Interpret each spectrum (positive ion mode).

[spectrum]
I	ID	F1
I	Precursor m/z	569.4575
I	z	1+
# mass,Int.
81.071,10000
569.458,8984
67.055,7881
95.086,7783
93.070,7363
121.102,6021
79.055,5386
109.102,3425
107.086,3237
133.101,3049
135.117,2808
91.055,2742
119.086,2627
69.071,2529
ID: Tentative composition C37H61O4+. Elutes at 13.1 min.
Assigned peaks: 67.055 = C5H7+; 69.071 = C5H9+; 79.055 = C6H7+; 81.071 = C6H9+; 91.055 = C7H7+; 93.070 = C7H9+; 95.086 = C7H11+; 107.086 = C8H11+; 109.102 = C8H13+; 119.086 = C9H11+; 121.102 = C9H13+; 133.101 = C10H13+; 135.117 = C10H15+; 569.458 = C37H61O4+ precursor

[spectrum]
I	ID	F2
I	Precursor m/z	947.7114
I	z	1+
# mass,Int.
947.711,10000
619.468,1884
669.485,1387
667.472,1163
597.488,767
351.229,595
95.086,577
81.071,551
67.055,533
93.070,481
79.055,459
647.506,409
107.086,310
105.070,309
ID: Composition C61H96NaO6+; not identified further. Likely class: Glycerolipids. Elutes at 13.1 min.
Assigned peaks: 67.055 = C5H7+; 79.055 = C6H7+; 81.071 = C6H9+; 93.070 = C7H9+; 95.086 = C7H11+; 105.070 = C8H9+; 107.086 = C8H11+; 351.229 = C22H32NaO2+; 669.485 = C43H66NaO4+; 947.711 = C61H96NaO6+ precursor

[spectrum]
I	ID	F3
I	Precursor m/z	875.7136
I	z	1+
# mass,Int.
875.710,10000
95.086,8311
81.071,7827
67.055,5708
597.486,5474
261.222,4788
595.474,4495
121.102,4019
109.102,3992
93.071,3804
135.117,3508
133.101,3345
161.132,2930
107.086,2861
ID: Low-mass fragments fit 135.117 C10H15+, 133.101 C10H13+, 121.102 C9H13+, 109.102 C8H13+, 107.086 C8H11+, 95.086 C7H11+, 93.071 C7H9+, 81.071 C6H9+, 67.055 C5H7+. Elutes at 13.1 min.

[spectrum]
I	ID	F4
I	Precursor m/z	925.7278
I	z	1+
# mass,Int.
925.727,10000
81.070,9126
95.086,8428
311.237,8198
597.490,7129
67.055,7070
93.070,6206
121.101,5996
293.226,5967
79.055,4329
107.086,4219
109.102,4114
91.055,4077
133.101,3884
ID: Tentative composition C61H97O6+. Elutes at 13.1 min.
Assigned peaks: 67.055 = C5H7+; 79.055 = C6H7+; 81.070 = C6H9+; 91.055 = C7H7+; 93.070 = C7H9+; 95.086 = C7H11+; 107.086 = C8H11+; 109.102 = C8H13+; 121.101 = C9H13+; 133.101 = C10H13+; 293.226 = C22H29+; 311.237 = C22H31O+; 597.490 = C39H65O4+; 925.727 = C61H97O6+ precursor

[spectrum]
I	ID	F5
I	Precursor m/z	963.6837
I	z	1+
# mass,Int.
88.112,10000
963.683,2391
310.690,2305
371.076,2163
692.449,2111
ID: Tentative composition C61H96KO6+. This ion alone may not settle the call. Much of the strong signal is not assigned to this ion. Elutes at 13.1 min.

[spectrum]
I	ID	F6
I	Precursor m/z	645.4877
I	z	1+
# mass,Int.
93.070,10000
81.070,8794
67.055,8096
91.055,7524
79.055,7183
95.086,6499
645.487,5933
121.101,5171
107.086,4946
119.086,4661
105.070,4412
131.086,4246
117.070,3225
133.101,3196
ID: Low-mass fragments fit 133.101 C10H13+, 131.086 C10H11+, 121.101 C9H13+, 119.086 C9H11+, 117.070 C9H9+, 107.086 C8H11+, 105.070 C8H9+, 95.086 C7H11+, 93.070 C7H9+, 91.055 C7H7+, 81.070 C6H9+, 79.055 C6H7+, 67.055 C5H7+. Elutes at 13.1 min.

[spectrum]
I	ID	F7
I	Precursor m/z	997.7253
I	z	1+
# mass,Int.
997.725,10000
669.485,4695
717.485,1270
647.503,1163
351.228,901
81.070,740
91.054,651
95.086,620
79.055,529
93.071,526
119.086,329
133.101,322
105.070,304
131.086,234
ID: Tentative composition C65H98NaO6+. Elutes at 13.1 min.
Assigned peaks: 79.055 = C6H7+; 81.070 = C6H9+; 91.054 = C7H7+; 93.071 = C7H9+; 95.086 = C7H11+; 105.070 = C8H9+; 119.086 = C9H11+; 131.086 = C10H11+; 133.101 = C10H13+; 669.485 = C43H66NaO4+; 717.485 = C47H66NaO4+; 997.725 = C65H98NaO6+ precursor

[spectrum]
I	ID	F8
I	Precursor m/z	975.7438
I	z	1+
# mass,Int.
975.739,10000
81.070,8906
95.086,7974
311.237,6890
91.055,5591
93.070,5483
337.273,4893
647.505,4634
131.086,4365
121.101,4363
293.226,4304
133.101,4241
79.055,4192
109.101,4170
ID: Low-mass fragments fit 133.101 C10H13+, 131.086 C10H11+, 121.101 C9H13+, 109.101 C8H13+, 95.086 C7H11+, 93.070 C7H9+, 91.055 C7H7+, 81.070 C6H9+, 79.055 C6H7+. Elutes at 13.1 min.

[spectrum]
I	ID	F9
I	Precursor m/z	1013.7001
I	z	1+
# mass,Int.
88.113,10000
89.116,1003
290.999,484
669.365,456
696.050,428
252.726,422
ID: Composition C65H98KO6+; not identified further. This ion alone may not settle the call. Much of the strong signal is not assigned to this ion. Elutes at 13.1 min.

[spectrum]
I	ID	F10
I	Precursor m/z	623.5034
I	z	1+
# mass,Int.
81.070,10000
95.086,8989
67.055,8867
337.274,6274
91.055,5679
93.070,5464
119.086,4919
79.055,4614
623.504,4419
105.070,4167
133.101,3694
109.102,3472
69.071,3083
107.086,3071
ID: Tentative composition C41H67O4+. Elutes at 13.2 min.
Assigned peaks: 67.055 = C5H7+; 69.071 = C5H9+; 79.055 = C6H7+; 81.070 = C6H9+; 91.055 = C7H7+; 93.070 = C7H9+; 95.086 = C7H11+; 105.070 = C8H9+; 107.086 = C8H11+; 109.102 = C8H13+; 119.086 = C9H11+; 133.101 = C10H13+; 337.274 = C21H37O3+; 623.504 = C41H67O4+ precursor

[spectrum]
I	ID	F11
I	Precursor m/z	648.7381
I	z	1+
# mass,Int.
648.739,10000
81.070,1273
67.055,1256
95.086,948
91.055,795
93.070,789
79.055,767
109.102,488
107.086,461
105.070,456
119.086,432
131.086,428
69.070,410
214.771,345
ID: Low-mass fragments fit 131.086 C10H11+, 119.086 C9H11+, 109.102 C8H13+, 107.086 C8H11+, 105.070 C8H9+, 95.086 C7H11+, 93.070 C7H9+, 91.055 C7H7+, 81.070 C6H9+, 79.055 C6H7+, 69.070 C5H9+, 67.055 C5H7+. Candidate ion formulas, none certain: C45H94N+ (96% of fragment height). The spectrum may be mixed. Elutes at 13.2 min.

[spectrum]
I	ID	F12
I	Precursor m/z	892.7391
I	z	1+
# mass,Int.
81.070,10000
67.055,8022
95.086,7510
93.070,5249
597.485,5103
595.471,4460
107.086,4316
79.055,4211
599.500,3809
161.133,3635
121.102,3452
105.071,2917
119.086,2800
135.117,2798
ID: Tentative composition C57H98NO6+. Elutes at 13.2 min.
Assigned peaks: 67.055 = C5H7+; 79.055 = C6H7+; 81.070 = C6H9+; 93.070 = C7H9+; 95.086 = C7H11+; 105.071 = C8H9+; 107.086 = C8H11+; 119.086 = C9H11+; 121.102 = C9H13+; 135.117 = C10H15+; 161.133 = C12H17+

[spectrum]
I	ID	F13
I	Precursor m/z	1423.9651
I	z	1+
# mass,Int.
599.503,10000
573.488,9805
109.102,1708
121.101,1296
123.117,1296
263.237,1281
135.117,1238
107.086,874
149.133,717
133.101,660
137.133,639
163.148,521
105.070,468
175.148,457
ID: Composition C79H141O17P2+; not identified further. Much of the strong signal is not assigned to this ion. Elutes at 13.2 min.

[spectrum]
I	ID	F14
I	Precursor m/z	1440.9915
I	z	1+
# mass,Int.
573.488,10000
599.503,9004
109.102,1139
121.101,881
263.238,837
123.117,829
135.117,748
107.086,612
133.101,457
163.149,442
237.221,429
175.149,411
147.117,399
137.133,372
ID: Tentative composition C79H144NO17P2+. Much of the strong signal is not assigned to this ion. Elutes at 13.2 min.

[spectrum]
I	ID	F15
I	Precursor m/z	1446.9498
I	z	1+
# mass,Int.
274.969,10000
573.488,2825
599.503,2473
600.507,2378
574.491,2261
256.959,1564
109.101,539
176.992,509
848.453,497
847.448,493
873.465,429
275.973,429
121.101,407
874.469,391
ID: Tentative composition C79H140NaO17P2+. Likely class: Glycerophospholipids. What was isolated is the M+1 isotope of that ion. Elutes at 13.2 min.

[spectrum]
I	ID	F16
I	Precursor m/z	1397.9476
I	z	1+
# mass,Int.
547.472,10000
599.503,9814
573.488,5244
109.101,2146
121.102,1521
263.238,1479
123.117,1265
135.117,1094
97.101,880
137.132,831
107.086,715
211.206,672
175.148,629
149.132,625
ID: Composition C77H139O17P2+; not identified further. Much of the strong signal is not assigned to this ion. Elutes at 13.2 min.

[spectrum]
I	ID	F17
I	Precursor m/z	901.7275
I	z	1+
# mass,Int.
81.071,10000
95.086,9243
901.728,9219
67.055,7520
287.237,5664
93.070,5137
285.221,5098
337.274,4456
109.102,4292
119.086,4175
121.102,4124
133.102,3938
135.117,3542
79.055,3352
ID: Tentative composition C59H97O6+. Elutes at 13.3 min.
Assigned peaks: 67.055 = C5H7+; 79.055 = C6H7+; 81.071 = C6H9+; 93.070 = C7H9+; 95.086 = C7H11+; 109.102 = C8H13+; 119.086 = C9H11+; 121.102 = C9H13+; 133.102 = C10H13+; 135.117 = C10H15+; 285.221 = C20H29O+; 287.237 = C20H31O+; 337.274 = C21H37O3+; 901.728 = C59H97O6+ precursor

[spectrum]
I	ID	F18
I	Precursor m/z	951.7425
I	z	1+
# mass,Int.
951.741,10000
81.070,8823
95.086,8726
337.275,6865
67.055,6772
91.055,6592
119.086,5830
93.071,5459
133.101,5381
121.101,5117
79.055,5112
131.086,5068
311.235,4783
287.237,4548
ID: Low-mass fragments fit 133.101 C10H13+, 131.086 C10H11+, 121.101 C9H13+, 119.086 C9H11+, 95.086 C7H11+, 93.071 C7H9+, 91.055 C7H7+, 81.070 C6H9+, 79.055 C6H7+, 67.055 C5H7+. Elutes at 13.3 min.

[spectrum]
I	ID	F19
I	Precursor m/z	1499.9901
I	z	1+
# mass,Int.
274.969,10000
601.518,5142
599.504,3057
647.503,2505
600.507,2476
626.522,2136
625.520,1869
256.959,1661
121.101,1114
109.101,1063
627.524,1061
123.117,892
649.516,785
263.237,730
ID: Tentative composition C83H144NaO17P2+. What was isolated is the M+2 isotope of that ion. Elutes at 13.3 min.

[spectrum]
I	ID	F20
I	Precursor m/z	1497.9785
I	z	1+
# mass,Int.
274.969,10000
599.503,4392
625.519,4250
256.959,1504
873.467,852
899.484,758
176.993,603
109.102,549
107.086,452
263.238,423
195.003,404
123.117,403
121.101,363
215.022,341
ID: Ion C83H144NaO17P2+, likely [M+Na]+ of C83H144O17P2; structure open. Likely class: Glycerophospholipids. Elutes at 13.3 min.
Assigned peaks: 107.086 = C8H11+; 109.102 = C8H13+; 123.117 = C9H15+; 176.993 = C3H7NaO5P+; 195.003 = C3H9NaO6P+; 256.959 = C3H8NaO8P2+; 263.238 = C18H31O+

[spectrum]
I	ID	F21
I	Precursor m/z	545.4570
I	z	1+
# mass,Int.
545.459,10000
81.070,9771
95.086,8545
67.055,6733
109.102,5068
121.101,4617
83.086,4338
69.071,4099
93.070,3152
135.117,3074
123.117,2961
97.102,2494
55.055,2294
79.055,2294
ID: Tentative composition C35H61O4+. Elutes at 13.3 min.
Assigned peaks: 55.055 = C4H7+; 67.055 = C5H7+; 69.071 = C5H9+; 79.055 = C6H7+; 81.070 = C6H9+; 83.086 = C6H11+; 93.070 = C7H9+; 95.086 = C7H11+; 97.102 = C7H13+; 109.102 = C8H13+; 121.101 = C9H13+; 123.117 = C9H15+; 135.117 = C10H15+; 545.459 = C35H61O4+ precursor

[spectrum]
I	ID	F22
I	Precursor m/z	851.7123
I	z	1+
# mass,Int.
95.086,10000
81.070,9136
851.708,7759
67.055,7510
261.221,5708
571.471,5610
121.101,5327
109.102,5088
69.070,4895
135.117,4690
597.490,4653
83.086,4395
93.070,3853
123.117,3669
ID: Low-mass fragments fit 135.117 C10H15+, 123.117 C9H15+, 121.101 C9H13+, 109.102 C8H13+, 95.086 C7H11+, 93.070 C7H9+, 83.086 C6H11+, 81.070 C6H9+, 69.070 C5H9+, 67.055 C5H7+. Elutes at 13.4 min.

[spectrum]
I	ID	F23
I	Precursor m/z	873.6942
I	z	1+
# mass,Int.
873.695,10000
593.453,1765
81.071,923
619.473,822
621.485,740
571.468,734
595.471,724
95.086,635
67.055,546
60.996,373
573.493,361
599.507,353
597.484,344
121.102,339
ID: Tentative composition C55H94NaO6+. Elutes at 13.4 min.
Assigned peaks: 67.055 = C5H7+; 81.071 = C6H9+; 95.086 = C7H11+; 121.102 = C9H13+; 593.453 = C37H62NaO4+; 595.471 = C37H64NaO4+; 599.507 = C39H67O4+; 621.485 = C39H66NaO4+; 873.695 = C55H94NaO6+ precursor

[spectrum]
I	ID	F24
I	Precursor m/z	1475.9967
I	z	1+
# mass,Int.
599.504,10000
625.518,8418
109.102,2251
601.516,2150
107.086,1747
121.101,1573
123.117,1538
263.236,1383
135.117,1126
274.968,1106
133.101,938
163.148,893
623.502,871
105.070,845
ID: Tentative composition C83H145O17P2+. This ion alone may not settle the call. Much of the strong signal is not assigned to this ion. Elutes at 13.4 min.

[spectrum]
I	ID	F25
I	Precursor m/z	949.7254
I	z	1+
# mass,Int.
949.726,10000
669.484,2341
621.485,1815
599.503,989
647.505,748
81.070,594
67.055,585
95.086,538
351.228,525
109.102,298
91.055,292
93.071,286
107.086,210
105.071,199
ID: Composition C61H98NaO6+; not identified further. Likely class: Glycerolipids. Elutes at 13.4 min.
Assigned peaks: 67.055 = C5H7+; 81.070 = C6H9+; 91.055 = C7H7+; 93.071 = C7H9+; 95.086 = C7H11+; 105.071 = C8H9+; 107.086 = C8H11+; 109.102 = C8H13+; 621.485 = C39H66NaO4+; 949.726 = C61H98NaO6+ precursor

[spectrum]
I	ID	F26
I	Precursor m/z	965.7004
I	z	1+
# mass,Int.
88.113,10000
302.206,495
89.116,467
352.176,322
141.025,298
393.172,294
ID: Composition C61H98KO6+; not identified further. This ion alone may not settle the call. Much of the strong signal is not assigned to this ion. Elutes at 13.5 min.

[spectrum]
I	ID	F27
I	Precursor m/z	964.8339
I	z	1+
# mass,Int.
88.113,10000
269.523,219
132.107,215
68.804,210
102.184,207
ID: Tentative composition C62H110NO6+. Elutes at 13.5 min.
Assigned peaks: 88.113 = C5H14N+

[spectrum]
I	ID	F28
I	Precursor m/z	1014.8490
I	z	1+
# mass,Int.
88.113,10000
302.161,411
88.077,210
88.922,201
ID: Tentative composition C66H112NO6+. Elutes at 13.5 min.
Assigned peaks: 302.161 = C14H24NO6+

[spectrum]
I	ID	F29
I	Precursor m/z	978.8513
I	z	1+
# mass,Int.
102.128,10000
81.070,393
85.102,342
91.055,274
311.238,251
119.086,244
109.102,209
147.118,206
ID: Tentative composition C63H112NO6+. Elutes at 13.5 min.

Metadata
Species: Mus musculus
Acquired on: Thermo Q Exactive HF-X Orbitrap
Run details: extract: water/methanol/MTBE liquid-liquid partition; genotype: wild type; strain: C57BL/6J; method: reversed phase C18 lipidomics, positive/negative switching; material: liver; experimental factor(s): p53 +/+
Dataset: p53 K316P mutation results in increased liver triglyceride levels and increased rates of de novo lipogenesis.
